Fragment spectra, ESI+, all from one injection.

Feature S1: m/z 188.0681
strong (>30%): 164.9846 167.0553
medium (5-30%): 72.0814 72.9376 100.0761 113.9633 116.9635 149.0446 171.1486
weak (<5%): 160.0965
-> Reads as siloxane background ion. Confidence 0.95. Retention 88 s.

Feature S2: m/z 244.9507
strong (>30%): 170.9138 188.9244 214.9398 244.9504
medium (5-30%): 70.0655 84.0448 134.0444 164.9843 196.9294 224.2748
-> Reads as inorganic or metal-containing ion. Confidence 0.80. Retention 90 s.

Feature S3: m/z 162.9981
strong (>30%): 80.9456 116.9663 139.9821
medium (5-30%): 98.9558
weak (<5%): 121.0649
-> Reads as inorganic or metal-containing ion. Confidence 0.80. Retention 90 s.

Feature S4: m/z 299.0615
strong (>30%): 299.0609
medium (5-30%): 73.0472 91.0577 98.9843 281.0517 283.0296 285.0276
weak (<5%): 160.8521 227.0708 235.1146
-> Reads as metal adduct ion. Confidence 0.52. Retention 91 s.

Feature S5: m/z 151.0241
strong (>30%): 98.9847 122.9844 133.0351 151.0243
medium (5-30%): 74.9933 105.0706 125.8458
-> Reads as inorganic or metal-containing ion. A better scan would help confirm this. Confidence 0.78. Retention 91 s.

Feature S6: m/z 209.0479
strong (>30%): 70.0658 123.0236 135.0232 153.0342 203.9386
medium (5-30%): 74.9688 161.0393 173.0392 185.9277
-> Reads as calcium adduct ion (CaC9H13O3+). A better scan would help confirm this. Confidence 0.70. Retention 92 s.

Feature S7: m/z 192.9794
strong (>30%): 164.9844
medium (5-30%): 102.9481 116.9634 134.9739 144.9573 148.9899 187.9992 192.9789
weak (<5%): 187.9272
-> Reads as inorganic or metal-containing ion. Confidence 0.80. Retention 93 s.

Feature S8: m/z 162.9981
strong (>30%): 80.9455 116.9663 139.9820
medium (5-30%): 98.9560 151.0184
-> Reads as inorganic or metal-containing ion. Confidence 0.80. Retention 96 s.

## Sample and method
Sample origin: Escherichia coli
MS platform: Q Exactive HF
Preparation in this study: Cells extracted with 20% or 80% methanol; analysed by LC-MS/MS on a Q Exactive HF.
Genotype: wild type
Extract: 20% methanol
Strain: BW25113
Title: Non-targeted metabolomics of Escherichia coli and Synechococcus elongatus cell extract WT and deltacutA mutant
Tags: CutA, PII-like
